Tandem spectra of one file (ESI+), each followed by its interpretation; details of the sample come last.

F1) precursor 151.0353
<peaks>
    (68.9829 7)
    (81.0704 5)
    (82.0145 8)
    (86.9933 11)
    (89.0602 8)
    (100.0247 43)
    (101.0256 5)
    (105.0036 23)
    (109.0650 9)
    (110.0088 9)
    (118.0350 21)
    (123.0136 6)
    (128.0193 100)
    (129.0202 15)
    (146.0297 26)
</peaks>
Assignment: Reads as magnesium adduct ion (MgC5H7N2O2+). It comes off at 4.6 min.

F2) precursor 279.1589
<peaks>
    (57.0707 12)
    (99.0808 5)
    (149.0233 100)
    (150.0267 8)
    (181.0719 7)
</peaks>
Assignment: Assigned ions: 149.0233 C8H5O3+, 57.0707 C4H9+. Ion C16H23O4+, likely [M+H]+ of C16H22O4; structure open. Likely class: Benzene and substituted derivatives. It comes off at 4.7 min.
Ranked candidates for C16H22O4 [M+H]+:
Dibutyl phthalate, CCCCOC(=O)c1ccccc1C(=O)OCCCC 30%
Diisobutyl phthalate, CC(C)COC(=O)c1ccccc1C(=O)OCC(C)C 8%
not listed 62%

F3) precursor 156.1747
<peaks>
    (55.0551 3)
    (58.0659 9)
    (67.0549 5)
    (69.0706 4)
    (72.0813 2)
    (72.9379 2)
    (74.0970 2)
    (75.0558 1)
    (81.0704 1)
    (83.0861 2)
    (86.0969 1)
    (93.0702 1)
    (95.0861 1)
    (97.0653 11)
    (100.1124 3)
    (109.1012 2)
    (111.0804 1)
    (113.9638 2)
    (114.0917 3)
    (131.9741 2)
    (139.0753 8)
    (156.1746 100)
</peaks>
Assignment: Main product ions: 100.1124 C6H14N+, 83.0861 C6H11+, 69.0706 C5H9+, 67.0549 C5H7+, 58.0659 C3H8N+, 55.0551 C4H7+. Tentative composition C10H22N+. It comes off at 4.7 min.

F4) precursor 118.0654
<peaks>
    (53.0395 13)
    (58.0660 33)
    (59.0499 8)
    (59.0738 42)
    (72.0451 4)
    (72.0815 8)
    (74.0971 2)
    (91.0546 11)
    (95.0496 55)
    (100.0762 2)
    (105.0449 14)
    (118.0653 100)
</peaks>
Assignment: Tentative composition C8H8N+. The call may need more than this one scan. It comes off at 4.7 min.

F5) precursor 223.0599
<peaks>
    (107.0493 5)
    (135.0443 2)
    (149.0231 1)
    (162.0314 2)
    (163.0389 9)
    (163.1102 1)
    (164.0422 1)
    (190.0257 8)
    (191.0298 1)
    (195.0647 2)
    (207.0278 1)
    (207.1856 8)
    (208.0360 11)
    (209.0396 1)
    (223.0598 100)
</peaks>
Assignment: Peaks explained: 195.0647 C10H11O4+, 163.0389 C9H7O3+, 107.0493 C7H7O+. [M+H]+ of C11H10O5; a weak lead is Isofraxidin, COc1cc2ccc(=O)oc2c(OC)c1O or something close to it. Likely class: Coumarins and derivatives. It comes off at 4.7 min.

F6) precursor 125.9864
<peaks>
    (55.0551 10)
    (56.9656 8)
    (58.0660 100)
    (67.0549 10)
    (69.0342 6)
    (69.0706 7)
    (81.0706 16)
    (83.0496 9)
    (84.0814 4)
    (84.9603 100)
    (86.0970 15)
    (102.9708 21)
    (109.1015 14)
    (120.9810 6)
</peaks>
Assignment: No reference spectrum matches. No confident formula. It comes off at 4.7 min.

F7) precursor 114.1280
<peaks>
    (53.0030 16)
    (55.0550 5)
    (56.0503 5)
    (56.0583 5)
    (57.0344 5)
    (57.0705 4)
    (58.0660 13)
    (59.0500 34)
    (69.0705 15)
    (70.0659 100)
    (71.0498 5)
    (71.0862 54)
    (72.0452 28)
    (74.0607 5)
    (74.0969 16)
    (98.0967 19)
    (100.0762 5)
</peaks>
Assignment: Main product ions: 71.0862 C5H11+, 70.0659 C4H8N+. Tentative composition C7H16N+. It comes off at 4.8 min.

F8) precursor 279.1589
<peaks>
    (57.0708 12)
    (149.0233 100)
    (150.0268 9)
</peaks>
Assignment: Ion C16H23O4+, likely [M+H]+ of C16H22O4; structure open. Likely class: Benzene and substituted derivatives. It comes off at 4.8 min.
Ranked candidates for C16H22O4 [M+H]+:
Dibutyl phthalate, CCCCOC(=O)c1ccccc1C(=O)OCCCC 30%
Diisobutyl phthalate, CC(C)COC(=O)c1ccccc1C(=O)OCC(C)C 11%
not listed 59%

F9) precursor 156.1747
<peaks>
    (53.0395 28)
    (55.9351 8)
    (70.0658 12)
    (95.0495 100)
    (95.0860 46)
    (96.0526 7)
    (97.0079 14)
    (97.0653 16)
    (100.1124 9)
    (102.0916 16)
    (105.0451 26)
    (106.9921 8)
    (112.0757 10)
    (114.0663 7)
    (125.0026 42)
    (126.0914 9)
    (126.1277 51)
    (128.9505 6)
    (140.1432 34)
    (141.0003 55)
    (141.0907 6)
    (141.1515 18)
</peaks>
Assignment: Tentative composition C10H22N+. Some main peaks are unassigned, so the spectrum may be mixed. It comes off at 4.8 min.

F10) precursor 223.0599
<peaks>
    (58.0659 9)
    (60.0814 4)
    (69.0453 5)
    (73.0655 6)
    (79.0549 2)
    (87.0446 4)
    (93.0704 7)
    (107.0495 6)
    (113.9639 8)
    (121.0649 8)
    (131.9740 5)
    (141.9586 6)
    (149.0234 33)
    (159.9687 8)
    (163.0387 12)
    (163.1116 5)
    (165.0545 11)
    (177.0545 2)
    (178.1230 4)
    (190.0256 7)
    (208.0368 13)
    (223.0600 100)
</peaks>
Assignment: Peaks explained: 165.0545 C9H9O3+, 163.0387 C9H7O3+, 149.0234 C8H5O3+, 121.0649 C8H9O+. [M+H]+ of C11H10O5; a weak lead is Isofraxidin, COc1cc2ccc(=O)oc2c(OC)c1O or something close to it. It comes off at 4.8 min.

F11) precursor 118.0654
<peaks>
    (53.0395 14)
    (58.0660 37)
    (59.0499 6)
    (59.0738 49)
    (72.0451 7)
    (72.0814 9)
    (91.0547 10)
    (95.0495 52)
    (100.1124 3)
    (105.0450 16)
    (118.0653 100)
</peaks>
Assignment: Tentative composition C8H8N+. The call may need more than this one scan. It comes off at 4.8 min.

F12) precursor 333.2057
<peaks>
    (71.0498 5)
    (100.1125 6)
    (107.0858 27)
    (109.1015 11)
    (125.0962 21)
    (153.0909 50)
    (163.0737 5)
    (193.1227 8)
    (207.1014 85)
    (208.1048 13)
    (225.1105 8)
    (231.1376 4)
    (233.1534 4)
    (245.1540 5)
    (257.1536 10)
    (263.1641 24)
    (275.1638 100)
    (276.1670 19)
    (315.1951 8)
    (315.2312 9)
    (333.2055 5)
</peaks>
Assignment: [M+H]+ of C20H28O4; a weak lead is Cannabichromanon, CCCCCc1cc(O)c2c(c1)OC(C)(C)C(CCC(C)=O)C2=O or something close to it. Likely class: Benzopyrans. It comes off at 4.8 min.
Ranked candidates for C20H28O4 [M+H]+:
Cannabichromanon, CCCCCc1cc(O)c2c(c1)OC(C)(C)C(CCC(C)=O)C2=O 47%
not listed 53%

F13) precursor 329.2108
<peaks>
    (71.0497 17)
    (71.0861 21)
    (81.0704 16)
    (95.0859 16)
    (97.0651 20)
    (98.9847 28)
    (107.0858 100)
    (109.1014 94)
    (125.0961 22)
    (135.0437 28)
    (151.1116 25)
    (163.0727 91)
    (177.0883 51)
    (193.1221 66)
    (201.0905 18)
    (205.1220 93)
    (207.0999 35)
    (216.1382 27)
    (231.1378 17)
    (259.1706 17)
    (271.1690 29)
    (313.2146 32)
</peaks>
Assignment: Assigned ions: 205.1220 C13H17O2+, 193.1221 C12H17O2+, 109.1014 C8H13+, 107.0858 C8H11+. Ion C21H29O3+, likely [M+H]+ of C21H28O3; structure open. It comes off at 4.9 min.

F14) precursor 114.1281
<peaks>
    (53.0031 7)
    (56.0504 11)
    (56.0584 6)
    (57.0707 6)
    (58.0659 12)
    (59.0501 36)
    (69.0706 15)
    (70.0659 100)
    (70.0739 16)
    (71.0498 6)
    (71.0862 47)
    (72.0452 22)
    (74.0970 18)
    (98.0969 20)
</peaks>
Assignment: Fragment formulas: 98.0969 C6H12N+, 74.0970 C4H12N+, 71.0862 C5H11+, 70.0659 C4H8N+. Tentative composition C7H16N+. It comes off at 4.9 min.

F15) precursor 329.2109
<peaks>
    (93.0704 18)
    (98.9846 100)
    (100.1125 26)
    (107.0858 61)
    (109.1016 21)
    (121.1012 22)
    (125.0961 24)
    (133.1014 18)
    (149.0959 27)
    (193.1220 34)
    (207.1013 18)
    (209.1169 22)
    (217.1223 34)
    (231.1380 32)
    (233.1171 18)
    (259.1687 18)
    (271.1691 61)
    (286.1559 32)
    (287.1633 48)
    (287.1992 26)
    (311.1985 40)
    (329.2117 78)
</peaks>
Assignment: Fragment formulas: 287.1633 C18H23O3+, 271.1691 C18H23O2+, 231.1380 C15H19O2+, 217.1223 C14H17O2+, 193.1220 C12H17O2+, 107.0858 C8H11+. Ion C21H29O3+, likely [M+H]+ of C21H28O3; structure open. Likely class: Benzopyrans. It comes off at 4.9 min.
Ranked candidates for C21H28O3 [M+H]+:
CCCCCc1cc(O)c2c(c1)OC(C)(C)C1=C2C(=O)C(C)CC1 8%
CCCCCc1cc(O)c2c(c1)OC(C)(C)C1=C2CC(C)CC1=O 8%
not listed 84%

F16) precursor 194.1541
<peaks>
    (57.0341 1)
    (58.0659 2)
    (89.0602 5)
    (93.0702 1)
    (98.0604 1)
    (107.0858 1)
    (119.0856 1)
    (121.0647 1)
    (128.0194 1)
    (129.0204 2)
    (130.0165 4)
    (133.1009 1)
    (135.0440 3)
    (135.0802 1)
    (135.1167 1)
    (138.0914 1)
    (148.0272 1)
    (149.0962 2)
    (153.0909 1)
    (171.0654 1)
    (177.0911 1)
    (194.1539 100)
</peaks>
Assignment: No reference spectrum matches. No confident formula. Losses from the precursor: C2H7N to 149.0962, C4H8 to 138.0914, C3H9N to 135.0802. Fragments with one fitting formula: 149.0962 C10H13O+, 135.1167 C10H15+, 135.0802 C9H11O+, 121.0647 C8H9O+, 98.0604 C5H8NO+. It comes off at 5.0 min.

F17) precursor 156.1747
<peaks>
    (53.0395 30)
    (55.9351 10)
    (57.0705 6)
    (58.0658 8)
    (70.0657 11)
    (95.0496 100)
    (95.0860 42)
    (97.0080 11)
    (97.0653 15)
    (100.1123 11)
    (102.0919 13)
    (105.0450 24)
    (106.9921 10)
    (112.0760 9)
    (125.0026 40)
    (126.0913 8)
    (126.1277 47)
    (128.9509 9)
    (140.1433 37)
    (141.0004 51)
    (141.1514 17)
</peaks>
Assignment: Assigned ions: 57.0705 C4H9+, 53.0395 C4H5+. Tentative composition C10H22N+. Some main peaks are unassigned, so the spectrum may be mixed. It comes off at 5.0 min.

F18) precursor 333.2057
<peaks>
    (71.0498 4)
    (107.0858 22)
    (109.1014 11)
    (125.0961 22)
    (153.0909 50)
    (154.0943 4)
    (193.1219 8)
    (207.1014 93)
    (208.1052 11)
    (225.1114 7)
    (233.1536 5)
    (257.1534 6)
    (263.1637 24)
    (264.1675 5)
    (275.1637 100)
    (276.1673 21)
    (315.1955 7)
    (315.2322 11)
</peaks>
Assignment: Main product ions: 275.1637 C17H23O3+, 207.1014 C12H15O3+. [M+H]+ of C20H28O4; a weak lead is Cannabichromanon, CCCCCc1cc(O)c2c(c1)OC(C)(C)C(CCC(C)=O)C2=O or something close to it. Likely class: Benzopyrans. It comes off at 5.0 min.
Ranked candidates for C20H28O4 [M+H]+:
Cannabichromanon, CCCCCc1cc(O)c2c(c1)OC(C)(C)C(CCC(C)=O)C2=O 47%
not listed 53%

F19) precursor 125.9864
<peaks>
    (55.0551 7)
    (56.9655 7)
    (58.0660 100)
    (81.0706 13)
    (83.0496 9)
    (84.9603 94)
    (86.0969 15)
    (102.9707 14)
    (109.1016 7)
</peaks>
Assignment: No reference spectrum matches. No confident formula. It comes off at 5.1 min.

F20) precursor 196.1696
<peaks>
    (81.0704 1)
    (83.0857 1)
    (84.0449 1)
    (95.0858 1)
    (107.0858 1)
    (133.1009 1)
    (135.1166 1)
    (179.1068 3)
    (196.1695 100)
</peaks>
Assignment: Fragment formulas: 135.1166 C10H15+, 133.1009 C10H13+, 95.0858 C7H11+, 81.0704 C6H9+. Tentative composition C12H22NO+. It comes off at 5.1 min.
Ranked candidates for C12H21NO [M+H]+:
CC1CCC2C(C1)C2(C)CCC(N)=O (in silico) 5%
Cornifronin A, CCCCC(C)C=C(C)C=CC(N)=O 4%
5,9-dimethyldeca-4,8-dienamide, CC(C)=CCCC(C)=CCCC(N)=O 4%
CC12CCC(CC1=CC(N)O)C2(C)C 3%
not listed 84%

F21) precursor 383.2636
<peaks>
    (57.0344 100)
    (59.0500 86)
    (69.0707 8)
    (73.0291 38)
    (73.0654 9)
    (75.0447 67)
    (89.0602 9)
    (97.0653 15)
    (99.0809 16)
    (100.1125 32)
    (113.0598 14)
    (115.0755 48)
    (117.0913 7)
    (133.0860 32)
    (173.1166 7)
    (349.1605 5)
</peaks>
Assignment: Peaks explained: 133.0860 C6H13O3+, 115.0755 C6H11O2+, 75.0447 C3H7O2+, 73.0291 C3H5O2+, 59.0500 C3H7O+, 57.0344 C3H5O+. Ion C18H39O8+, likely [M+H]+ of C18H38O8; structure open. Likely class: Organooxygen compounds. It comes off at 5.1 min.

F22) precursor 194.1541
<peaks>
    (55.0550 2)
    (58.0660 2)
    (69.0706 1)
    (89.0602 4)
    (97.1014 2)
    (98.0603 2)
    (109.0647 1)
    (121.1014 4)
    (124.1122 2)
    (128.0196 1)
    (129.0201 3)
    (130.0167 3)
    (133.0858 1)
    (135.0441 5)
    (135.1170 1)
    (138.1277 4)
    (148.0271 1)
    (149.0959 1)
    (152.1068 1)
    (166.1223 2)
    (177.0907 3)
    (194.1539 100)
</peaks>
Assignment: Tentative composition C12H20NO+. The call may need more than this one scan. It comes off at 5.1 min.

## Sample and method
Study organism: Water
Run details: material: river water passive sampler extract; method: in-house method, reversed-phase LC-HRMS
Keywords: Network
Accession: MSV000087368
